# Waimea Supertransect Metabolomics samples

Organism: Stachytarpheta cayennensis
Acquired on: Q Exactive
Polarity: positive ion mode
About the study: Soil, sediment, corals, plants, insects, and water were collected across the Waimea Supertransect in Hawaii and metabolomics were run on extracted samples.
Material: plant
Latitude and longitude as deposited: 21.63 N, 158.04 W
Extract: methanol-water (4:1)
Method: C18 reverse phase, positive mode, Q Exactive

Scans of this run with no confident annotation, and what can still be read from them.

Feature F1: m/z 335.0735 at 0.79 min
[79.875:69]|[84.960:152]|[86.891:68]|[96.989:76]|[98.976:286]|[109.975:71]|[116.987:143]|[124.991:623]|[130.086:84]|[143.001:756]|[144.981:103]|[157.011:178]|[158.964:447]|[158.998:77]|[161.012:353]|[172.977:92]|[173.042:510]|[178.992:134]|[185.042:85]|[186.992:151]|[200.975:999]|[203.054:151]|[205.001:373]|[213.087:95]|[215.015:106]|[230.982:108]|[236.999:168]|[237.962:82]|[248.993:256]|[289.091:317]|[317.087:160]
The ion is C11H20KO9+. This ion alone may not settle the call.

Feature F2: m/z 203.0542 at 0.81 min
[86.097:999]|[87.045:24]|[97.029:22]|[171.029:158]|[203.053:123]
Precursor loses CH4O to 171.029. Low-mass fragments fit 171.029 C7H7O5+. No formula scored well. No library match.

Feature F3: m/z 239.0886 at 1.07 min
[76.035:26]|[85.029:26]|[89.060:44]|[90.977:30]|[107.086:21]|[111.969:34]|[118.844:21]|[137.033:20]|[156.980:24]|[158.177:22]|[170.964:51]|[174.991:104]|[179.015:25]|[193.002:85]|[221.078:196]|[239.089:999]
Tentative composition C10H16NaO5+. This ion alone may not settle the call.

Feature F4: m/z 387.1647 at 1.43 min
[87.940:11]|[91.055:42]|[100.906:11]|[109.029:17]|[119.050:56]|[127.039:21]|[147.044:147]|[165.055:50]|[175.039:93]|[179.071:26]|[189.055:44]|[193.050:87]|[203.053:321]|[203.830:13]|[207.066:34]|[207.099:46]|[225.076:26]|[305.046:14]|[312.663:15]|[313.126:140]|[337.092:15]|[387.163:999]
Low-mass fragments fit 127.039 C6H7O3+, 109.029 C6H5O2+, 91.055 C7H7+. No formula scored well. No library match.

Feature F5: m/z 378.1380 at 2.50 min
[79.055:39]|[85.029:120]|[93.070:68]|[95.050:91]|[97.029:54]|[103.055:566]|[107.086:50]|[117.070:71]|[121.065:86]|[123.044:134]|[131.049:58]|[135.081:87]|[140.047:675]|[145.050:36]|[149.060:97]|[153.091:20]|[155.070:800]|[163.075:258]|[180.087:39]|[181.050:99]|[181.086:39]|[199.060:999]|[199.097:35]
C15H24NO10+; most likely C15H20O10 as [M+NH4]+. No structure assigned.
Annotated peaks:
  85.029 C4H5O2+
  93.070 C7H9+
  95.050 C6H7O+
  97.029 C5H5O2+
  103.055 C8H7+
  107.086 C8H11+
  117.070 C9H9+
  121.065 C8H9O+
  123.044 C7H7O2+
  131.049 C9H7O+
  135.081 C9H11O+
  140.047 C7H8O3+•
  149.060 C9H9O2+
  155.070 C8H11O3+
  163.075 C10H11O2+
  181.050 C9H9O4+
  199.060 C9H11O5+

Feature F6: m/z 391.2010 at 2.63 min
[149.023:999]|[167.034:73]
Formula candidates: C16H31N4O5S+ (score 0.14, explains 86%). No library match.

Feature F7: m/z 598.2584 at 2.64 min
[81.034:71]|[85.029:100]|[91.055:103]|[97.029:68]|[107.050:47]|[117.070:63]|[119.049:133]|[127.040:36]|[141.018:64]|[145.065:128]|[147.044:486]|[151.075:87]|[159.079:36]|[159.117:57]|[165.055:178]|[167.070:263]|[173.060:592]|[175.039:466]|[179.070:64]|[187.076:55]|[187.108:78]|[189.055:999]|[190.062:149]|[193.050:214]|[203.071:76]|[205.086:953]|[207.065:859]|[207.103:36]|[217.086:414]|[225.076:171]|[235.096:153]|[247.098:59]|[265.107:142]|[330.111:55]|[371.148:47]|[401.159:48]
Formula candidates: C39H36NO5+ (score 0.72, explains 91%); C31H40N3O7S+ (score 0.17, explains 97%). If C39H36NO5+: main product ions: 265.107 C14H17O5+, 247.098 C14H15O4+, 235.096 C13H15O4+, 225.076 C11H13O5+, 217.086 C13H13O3+, 207.065 C11H11O4+, 205.086 C12H13O3+, 203.071 C12H11O3+, 193.050 C10H9O4+, 189.055 C11H9O3+, 187.076 C12H11O2+, 179.070 C10H11O3+, 175.039 C10H7O3+, 173.060 C11H9O2+, 167.070 C9H11O3+, 165.055 C9H9O3+, 159.117 C12H15+, 151.075 C9H11O2+, 147.044 C9H7O2+, 145.065 C10H9O+, 141.018 C6H5O4+, 119.049 C8H7O+, 117.070 C9H9+, 107.050 C7H7O+, 97.029 C5H5O2+, 91.055 C7H7+, 85.029 C4H5O2+, 81.034 C5H5O+. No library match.

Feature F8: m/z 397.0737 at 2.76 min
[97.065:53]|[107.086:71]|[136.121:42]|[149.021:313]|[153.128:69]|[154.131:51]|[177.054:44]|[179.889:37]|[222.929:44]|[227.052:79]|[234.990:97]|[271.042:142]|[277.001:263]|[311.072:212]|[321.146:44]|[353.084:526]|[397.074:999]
Precursor loses CO2 to 353.084. Low-mass fragments fit 153.128 C10H17O+, 107.086 C8H11+, 97.065 C6H9O+. No formula scored well. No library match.

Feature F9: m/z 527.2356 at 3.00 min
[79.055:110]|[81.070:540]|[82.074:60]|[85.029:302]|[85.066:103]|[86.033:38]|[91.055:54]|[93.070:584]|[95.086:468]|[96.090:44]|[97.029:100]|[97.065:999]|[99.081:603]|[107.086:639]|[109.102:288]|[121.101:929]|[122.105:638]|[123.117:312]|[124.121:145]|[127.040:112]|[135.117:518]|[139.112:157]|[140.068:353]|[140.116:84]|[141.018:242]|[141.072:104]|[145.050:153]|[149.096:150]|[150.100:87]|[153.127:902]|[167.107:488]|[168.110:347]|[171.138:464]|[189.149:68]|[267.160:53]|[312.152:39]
Low-mass fragments fit 171.138 C10H19O2+, 153.127 C10H17O+, 149.096 C10H13O+, 145.050 C6H9O4+, 139.112 C9H15O+, 135.117 C10H15+, 127.040 C6H7O3+, 123.117 C9H15+, 121.101 C9H13+, 109.102 C8H13+, 107.086 C8H11+, 99.081 C6H11O+, 97.065 C6H9O+, 95.086 C7H11+, 93.070 C7H9+, 85.029 C4H5O2+, 81.070 C6H9+. No formula scored well. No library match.

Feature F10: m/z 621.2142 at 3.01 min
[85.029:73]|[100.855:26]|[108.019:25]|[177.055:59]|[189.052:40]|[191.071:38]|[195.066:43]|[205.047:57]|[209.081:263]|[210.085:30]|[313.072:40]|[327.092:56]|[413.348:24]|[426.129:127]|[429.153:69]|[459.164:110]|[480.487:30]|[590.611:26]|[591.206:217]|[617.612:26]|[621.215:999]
Tentative composition C28H38NaO14+. A better scan would help confirm this.
Possible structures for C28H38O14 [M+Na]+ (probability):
  0.28 COc1cc(C=CCO)cc(OC)c1OC(CO)C(O)c1cc(OC)c(OC2OC(CO)C(O)C(O)C2O)c(OC)c1
  0.72 other
Annotated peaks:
  85.029 C4H5O2+
  177.055 C10H9O3+
  189.052 C9H10NaO3+
  191.071 C11H11O3+
  195.066 C10H11O4+
  205.047 C9H10NaO4+
  209.081 C11H13O4+
  313.072 C17H13O6+
  327.092 C11H19O11+
  426.129 C21H23NaO8+•
  429.153 C21H26NaO8+
  459.164 C22H28NaO9+
  591.206 C27H36NaO13+
  621.215 C28H38NaO14+ (precursor)

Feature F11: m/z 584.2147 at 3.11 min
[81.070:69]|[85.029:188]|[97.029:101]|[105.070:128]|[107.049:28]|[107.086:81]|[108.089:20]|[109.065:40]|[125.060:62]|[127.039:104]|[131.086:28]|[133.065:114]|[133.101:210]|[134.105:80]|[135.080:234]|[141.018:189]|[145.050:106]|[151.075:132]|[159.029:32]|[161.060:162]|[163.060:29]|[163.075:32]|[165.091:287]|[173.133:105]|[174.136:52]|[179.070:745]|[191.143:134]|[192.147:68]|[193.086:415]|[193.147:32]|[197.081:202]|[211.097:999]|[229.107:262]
Low-mass fragments fit 173.133 C13H17+, 145.050 C6H9O4+, 141.018 C6H5O4+, 135.080 C9H11O+, 133.101 C10H13+, 127.039 C6H7O3+, 125.060 C7H9O2+, 107.086 C8H11+, 105.070 C8H9+, 97.029 C5H5O2+, 85.029 C4H5O2+, 81.070 C6H9+. No formula scored well. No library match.

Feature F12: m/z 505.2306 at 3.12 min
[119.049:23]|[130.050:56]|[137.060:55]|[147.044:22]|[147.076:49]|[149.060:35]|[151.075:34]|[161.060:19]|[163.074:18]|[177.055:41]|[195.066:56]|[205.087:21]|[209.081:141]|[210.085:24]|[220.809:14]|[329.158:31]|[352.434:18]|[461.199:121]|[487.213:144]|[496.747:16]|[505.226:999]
Low-mass fragments fit 147.076 C5H11N2O3+, 130.050 C5H8NO3+. No formula scored well. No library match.

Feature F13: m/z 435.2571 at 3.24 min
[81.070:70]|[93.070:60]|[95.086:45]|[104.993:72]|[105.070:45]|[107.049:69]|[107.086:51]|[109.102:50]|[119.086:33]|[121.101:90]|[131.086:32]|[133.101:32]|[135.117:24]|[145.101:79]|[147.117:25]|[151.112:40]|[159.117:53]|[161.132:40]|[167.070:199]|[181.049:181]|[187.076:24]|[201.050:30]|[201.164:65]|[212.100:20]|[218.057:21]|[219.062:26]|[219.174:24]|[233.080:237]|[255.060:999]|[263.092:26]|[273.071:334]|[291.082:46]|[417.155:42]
Low-mass fragments fit 159.117 C12H15+, 145.101 C11H13+, 121.101 C9H13+, 109.102 C8H13+, 107.086 C8H11+, 107.049 C7H7O+, 93.070 C7H9+, 81.070 C6H9+. No formula scored well. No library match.

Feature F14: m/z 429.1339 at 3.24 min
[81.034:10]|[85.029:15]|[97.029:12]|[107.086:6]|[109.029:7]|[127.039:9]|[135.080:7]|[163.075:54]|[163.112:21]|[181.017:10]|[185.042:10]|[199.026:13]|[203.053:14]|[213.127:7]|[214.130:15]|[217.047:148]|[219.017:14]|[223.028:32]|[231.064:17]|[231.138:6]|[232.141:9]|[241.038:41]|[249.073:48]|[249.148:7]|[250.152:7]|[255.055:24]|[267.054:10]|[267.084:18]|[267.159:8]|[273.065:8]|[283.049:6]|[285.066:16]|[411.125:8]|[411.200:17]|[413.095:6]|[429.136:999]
Low-mass fragments fit 163.112 C11H15O+, 127.039 C6H7O3+, 97.029 C5H5O2+, 85.029 C4H5O2+, 81.034 C5H5O+. No formula scored well. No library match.

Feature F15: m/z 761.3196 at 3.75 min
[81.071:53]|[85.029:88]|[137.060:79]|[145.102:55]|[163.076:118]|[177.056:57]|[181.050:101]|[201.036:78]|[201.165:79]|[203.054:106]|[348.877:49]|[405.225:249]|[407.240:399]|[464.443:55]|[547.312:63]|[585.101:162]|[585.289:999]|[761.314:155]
C33H54NaO18+; most likely C33H54O18 as [M+Na]+. No structure assigned.
Annotated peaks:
  81.071 C6H9+
  85.029 C4H5O2+
  137.060 C8H9O2+
  145.102 C11H13+
  163.076 C10H11O2+
  181.050 C9H9O4+
  201.165 C15H21+
  203.054 C6H12NaO6+
  405.225 C21H34NaO6+
  407.240 C21H36NaO6+
  547.312 C27H47O11+
  585.289 C27H46NaO12+
  761.314 C33H54NaO18+ (precursor)

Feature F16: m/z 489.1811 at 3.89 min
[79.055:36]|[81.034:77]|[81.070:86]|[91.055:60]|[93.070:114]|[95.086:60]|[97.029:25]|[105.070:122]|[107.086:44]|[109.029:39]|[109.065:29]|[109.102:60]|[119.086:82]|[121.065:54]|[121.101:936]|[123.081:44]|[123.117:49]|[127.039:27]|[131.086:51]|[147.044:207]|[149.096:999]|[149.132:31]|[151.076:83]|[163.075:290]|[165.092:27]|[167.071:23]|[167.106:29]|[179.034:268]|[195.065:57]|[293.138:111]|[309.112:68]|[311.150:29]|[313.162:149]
Low-mass fragments fit 151.076 C9H11O2+, 149.096 C10H13O+, 131.086 C10H11+, 121.101 C9H13+, 121.065 C8H9O+, 119.086 C9H11+, 109.102 C8H13+, 105.070 C8H9+, 95.086 C7H11+, 93.070 C7H9+, 91.055 C7H7+, 81.070 C6H9+. No formula scored well. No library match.
